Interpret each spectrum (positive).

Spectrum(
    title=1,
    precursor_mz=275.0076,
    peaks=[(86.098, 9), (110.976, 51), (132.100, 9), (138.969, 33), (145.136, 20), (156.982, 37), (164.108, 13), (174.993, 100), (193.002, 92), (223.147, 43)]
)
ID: No formula scored well. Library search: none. RT 31 s.

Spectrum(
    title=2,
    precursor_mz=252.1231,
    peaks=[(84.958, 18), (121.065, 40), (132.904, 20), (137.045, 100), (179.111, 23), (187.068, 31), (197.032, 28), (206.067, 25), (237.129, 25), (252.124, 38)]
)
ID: Best ion formula, uncertain: C13H18NO4+. Much of the strong signal is not assigned to this ion. RT 54 s.

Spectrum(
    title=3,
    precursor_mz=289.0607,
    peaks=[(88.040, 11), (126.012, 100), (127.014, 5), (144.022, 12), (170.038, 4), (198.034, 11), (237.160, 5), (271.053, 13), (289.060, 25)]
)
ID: Small ions: 88.040 C3H6NO2+. Ranked ion formulas (unconfirmed): C9H13N4O5S+ (score 0.13, explains 54%). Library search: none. RT 41 s.

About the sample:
Organism: Homo sapiens
Mass spectrometer: maXis
Preparation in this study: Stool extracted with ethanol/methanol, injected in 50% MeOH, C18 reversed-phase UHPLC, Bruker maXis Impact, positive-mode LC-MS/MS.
Extract: ethanol extraction
Material: stool
Recent antibiotic use: <1 month
Dataset: CMI - UVA Fecal Metabolomics 10.11.2018
